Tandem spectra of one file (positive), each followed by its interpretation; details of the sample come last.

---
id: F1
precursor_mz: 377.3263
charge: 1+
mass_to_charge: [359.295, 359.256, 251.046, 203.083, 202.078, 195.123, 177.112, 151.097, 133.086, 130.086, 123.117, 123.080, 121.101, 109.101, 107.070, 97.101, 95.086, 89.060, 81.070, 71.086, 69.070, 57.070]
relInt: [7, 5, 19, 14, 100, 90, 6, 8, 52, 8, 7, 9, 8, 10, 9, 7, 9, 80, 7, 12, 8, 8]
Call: Likely formula C21H44O5 ([M+H]+, ion C21H45O5+). RT = 11.0 min.
Peak assignments: 57.070 C4H9+; 69.070 C5H9+; 71.086 C5H11+; 81.070 C6H9+; 95.086 C7H11+; 97.101 C7H13+; 107.070 C4H11O3+; 109.101 C8H13+; 123.117 C9H15+; 151.097 C6H15O4+; 195.123 C8H19O5+

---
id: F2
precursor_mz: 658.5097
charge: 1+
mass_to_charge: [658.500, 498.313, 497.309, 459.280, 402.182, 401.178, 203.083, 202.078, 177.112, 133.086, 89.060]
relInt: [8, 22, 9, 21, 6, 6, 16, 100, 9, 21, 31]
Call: The ion is C33H72NO11+. A better scan would help confirm this. RT = 10.9 min

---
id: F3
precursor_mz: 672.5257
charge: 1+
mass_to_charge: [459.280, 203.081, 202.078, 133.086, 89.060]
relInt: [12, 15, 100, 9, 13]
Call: Low-mass fragments fit 133.086 C6H13O3+, 89.060 C4H9O2+. Formula: undetermined. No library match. RT = 11.2 min

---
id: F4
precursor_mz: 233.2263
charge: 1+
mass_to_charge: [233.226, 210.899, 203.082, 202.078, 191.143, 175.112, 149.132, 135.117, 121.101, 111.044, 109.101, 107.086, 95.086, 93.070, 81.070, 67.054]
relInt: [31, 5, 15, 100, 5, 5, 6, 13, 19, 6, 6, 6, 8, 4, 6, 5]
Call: The ion is C17H29+. Another ion of the same compound would help confirm this. Much of the strong signal is not assigned to this ion. RT = 11.1 min

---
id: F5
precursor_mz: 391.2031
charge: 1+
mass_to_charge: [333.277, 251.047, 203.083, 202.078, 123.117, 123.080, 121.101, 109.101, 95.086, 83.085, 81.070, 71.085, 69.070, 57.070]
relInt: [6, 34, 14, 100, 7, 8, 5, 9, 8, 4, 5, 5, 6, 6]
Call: Low-mass fragments fit 123.117 C9H15+, 109.101 C8H13+, 95.086 C7H11+, 81.070 C6H9+, 71.085 C5H11+, 69.070 C5H9+, 57.070 C4H9+. Formula candidates: C21H28FN2O4+ (89% of fragment height). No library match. RT = 11.1 min

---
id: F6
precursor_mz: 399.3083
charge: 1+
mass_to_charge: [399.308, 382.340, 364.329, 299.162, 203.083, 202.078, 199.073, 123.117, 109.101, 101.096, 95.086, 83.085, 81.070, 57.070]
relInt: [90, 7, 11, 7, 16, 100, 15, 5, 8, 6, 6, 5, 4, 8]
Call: The ion is C21H44NaO5+. Another ion of the same compound would help confirm this. RT = 11.1 min

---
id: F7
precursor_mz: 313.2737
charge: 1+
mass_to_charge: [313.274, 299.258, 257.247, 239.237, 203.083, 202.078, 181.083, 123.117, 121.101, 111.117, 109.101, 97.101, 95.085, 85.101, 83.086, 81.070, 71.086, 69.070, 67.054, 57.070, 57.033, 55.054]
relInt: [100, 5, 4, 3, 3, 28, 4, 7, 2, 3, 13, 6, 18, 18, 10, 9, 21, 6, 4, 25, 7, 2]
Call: The ion is C19H37O3+. Likely class: Glycerolipids. RT = 11.2 min.
Peak assignments: 55.054 C4H7+; 57.033 C3H5O+; 57.070 C4H9+; 67.054 C5H7+; 69.070 C5H9+; 71.086 C5H11+; 81.070 C6H9+; 83.086 C6H11+; 85.101 C6H13+; 95.085 C7H11+; 97.101 C7H13+; 109.101 C8H13+; 111.117 C8H15+; 123.117 C9H15+; 239.237 C16H31O+; 257.247 C16H33O2+; 299.258 C18H35O3+; 313.274 precursor

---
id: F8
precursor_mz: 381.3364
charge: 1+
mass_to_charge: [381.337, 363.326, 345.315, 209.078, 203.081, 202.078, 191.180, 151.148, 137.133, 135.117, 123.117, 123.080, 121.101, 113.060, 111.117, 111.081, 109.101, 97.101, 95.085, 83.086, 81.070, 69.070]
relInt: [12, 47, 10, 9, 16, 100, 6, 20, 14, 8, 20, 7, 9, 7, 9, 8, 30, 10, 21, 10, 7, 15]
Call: The ion is C24H45O3+. RT = 11.2 min.
Peak assignments: 69.070 C5H9+; 81.070 C6H9+; 83.086 C6H11+; 95.085 C7H11+; 97.101 C7H13+; 109.101 C8H13+; 111.081 C7H11O+; 111.117 C8H15+; 113.060 C6H9O2+; 123.117 C9H15+; 135.117 C10H15+; 137.133 C10H17+; 151.148 C11H19+; 191.180 C14H23+; 345.315 C24H41O+; 363.326 C24H43O2+; 381.337 precursor

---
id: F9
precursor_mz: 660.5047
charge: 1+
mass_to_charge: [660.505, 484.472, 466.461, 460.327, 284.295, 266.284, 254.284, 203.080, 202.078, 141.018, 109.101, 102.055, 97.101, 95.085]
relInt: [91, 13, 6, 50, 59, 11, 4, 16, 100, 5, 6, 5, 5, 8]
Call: Likely formula C36H69NO9 ([M+H]+, ion C36H70NO9+). A better scan would help confirm this. RT = 10.9 min.
Peak assignments: 95.085 C7H11+; 97.101 C7H13+; 102.055 C4H8NO2+; 109.101 C8H13+; 141.018 C6H5O4+; 254.284 C17H36N+; 266.284 C18H36N+; 284.295 C18H38NO+; 460.327 C24H46NO7+; 466.461 C30H60NO2+; 484.472 C30H62NO3+; 660.505 precursor

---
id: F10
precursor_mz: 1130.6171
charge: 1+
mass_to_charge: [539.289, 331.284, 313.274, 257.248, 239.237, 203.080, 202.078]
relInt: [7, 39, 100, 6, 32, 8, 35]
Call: A weak lead: SQMG 16:0, C25H48O11S, [2M+NH4]+. Another ion of the same compound would help confirm this. RT = 10.9 min.
Peak assignments: 239.237 C16H31O+; 257.248 C16H33O2+; 313.274 C19H37O3+; 331.284 C19H39O4+

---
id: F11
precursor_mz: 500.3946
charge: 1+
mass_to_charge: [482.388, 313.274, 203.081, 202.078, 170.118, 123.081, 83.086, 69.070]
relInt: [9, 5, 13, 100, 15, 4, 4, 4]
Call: The ion is C28H54NO6+. A better scan would help confirm this. RT = 11.3 min

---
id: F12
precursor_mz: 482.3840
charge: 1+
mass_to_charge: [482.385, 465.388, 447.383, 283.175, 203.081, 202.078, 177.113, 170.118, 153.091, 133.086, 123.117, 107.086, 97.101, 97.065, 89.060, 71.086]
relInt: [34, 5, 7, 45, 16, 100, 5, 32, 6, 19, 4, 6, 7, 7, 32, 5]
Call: Best ion formula, uncertain: C28H52NO5+. Another ion of the same compound would help confirm this. RT = 11.3 min

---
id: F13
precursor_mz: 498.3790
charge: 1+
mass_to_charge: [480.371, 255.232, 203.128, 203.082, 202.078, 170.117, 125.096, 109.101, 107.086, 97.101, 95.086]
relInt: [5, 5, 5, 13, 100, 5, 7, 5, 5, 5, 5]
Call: Best ion formula, uncertain: C28H52NO6+. RT = 10.9 min

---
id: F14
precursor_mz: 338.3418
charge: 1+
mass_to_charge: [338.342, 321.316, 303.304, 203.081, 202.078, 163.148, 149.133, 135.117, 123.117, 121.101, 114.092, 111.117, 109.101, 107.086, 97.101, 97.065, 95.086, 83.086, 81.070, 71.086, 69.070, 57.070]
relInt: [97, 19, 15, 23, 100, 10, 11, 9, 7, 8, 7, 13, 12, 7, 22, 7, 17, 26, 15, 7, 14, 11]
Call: The ion is C22H44NO+. RT = 11.1 min.
Peak assignments: 57.070 C4H9+; 69.070 C5H9+; 71.086 C5H11+; 81.070 C6H9+; 83.086 C6H11+; 95.086 C7H11+; 97.065 C6H9O+; 97.101 C7H13+; 107.086 C8H11+; 109.101 C8H13+; 111.117 C8H15+; 114.092 C6H12NO+; 123.117 C9H15+; 135.117 C10H15+; 149.133 C11H17+; 163.148 C12H19+; 303.304 C22H39+; 321.316 C22H41O+; 338.342 precursor

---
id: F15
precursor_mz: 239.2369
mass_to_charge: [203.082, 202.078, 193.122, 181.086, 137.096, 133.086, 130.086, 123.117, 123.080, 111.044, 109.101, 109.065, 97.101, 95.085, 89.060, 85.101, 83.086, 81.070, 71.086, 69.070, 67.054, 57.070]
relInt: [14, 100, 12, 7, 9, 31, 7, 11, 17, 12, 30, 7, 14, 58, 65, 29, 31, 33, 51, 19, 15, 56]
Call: Likely formula C16H30O ([M+H]+, ion C16H31O+). RT = 10.9 min.
Peak assignments: 57.070 C4H9+; 67.054 C5H7+; 69.070 C5H9+; 71.086 C5H11+; 81.070 C6H9+; 83.086 C6H11+; 85.101 C6H13+; 95.085 C7H11+; 97.101 C7H13+; 109.101 C8H13+; 123.117 C9H15+

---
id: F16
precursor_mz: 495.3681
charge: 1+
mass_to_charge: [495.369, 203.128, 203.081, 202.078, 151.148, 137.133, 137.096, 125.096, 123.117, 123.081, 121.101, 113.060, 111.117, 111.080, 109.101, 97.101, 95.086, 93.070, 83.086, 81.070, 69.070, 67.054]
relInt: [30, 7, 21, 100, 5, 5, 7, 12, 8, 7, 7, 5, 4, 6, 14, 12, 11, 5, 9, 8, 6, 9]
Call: Low-mass fragments fit 137.096 C9H13O+, 125.096 C8H13O+, 123.117 C9H15+, 111.080 C7H11O+, 109.101 C8H13+, 97.101 C7H13+, 95.086 C7H11+, 93.070 C7H9+, 83.086 C6H11+, 81.070 C6H9+, 69.070 C5H9+, 67.054 C5H7+. Formula: undetermined. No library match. RT = 11.0 min

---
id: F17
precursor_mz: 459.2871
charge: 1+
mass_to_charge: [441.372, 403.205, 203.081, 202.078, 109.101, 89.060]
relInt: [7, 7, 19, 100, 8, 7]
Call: Low-mass fragments fit 109.101 C8H13+, 89.060 C4H9O2+. Formula: undetermined. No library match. RT = 11.2 min

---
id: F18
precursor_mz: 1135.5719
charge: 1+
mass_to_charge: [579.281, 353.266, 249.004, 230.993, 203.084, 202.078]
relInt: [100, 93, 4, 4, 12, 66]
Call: The ion is C50H96NaO22S2+. Likely class: Glycerolipids. Another ion of the same compound would help confirm this. RT = 11.0 min.
Peak assignments: 353.266 C19H38NaO4+

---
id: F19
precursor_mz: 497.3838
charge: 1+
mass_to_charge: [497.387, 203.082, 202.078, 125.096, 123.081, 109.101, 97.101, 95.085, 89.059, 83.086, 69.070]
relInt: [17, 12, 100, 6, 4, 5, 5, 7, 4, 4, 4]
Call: Low-mass fragments fit 125.096 C8H13O+, 109.101 C8H13+, 95.085 C7H11+. Formula: undetermined. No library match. RT = 11.0 min

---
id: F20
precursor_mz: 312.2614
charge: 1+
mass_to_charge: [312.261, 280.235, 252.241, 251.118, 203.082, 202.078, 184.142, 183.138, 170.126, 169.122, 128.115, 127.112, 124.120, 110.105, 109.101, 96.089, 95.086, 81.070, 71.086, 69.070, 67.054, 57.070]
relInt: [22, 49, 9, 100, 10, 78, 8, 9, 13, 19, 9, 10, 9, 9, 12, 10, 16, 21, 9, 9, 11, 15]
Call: Best ion formula, uncertain: C19H35O3+. What was isolated is the M+1 isotope of that ion. RT = 11.0 min

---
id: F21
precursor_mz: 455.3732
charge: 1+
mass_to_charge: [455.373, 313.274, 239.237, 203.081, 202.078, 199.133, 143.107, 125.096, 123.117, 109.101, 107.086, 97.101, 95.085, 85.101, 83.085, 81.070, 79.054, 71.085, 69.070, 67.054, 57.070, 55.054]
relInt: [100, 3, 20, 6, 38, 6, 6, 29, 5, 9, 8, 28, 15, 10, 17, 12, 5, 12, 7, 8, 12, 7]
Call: Best ion formula, uncertain: C27H51O5+. RT = 10.9 min.
Peak assignments: 55.054 C4H7+; 57.070 C4H9+; 67.054 C5H7+; 69.070 C5H9+; 71.085 C5H11+; 79.054 C6H7+; 81.070 C6H9+; 83.085 C6H11+; 85.101 C6H13+; 95.085 C7H11+; 97.101 C7H13+; 107.086 C8H11+; 109.101 C8H13+; 123.117 C9H15+; 125.096 C8H13O+; 143.107 C8H15O2+; 199.133 C11H19O3+; 239.237 C16H31O+; 313.274 C19H37O3+; 455.373 precursor

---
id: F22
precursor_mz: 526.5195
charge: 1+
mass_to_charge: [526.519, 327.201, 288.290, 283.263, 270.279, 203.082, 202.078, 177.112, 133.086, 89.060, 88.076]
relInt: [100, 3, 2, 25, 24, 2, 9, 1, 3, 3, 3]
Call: Best ion formula, uncertain: C33H68NO3+. RT = 11.2 min.
Peak assignments: 88.076 C4H10NO+; 270.279 C17H36NO+; 283.263 C18H35O2+; 288.290 C17H38NO2+; 526.519 precursor

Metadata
Listed for the study as a whole: Synechococcus, environmental samples
Acquired on: Orbitrap Exploris 480
Material: DOM extract with high algal extract (45 ug)
Method: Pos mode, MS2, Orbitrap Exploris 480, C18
Dataset: DOM Interlab Ring Trial LCMS - Lab 26
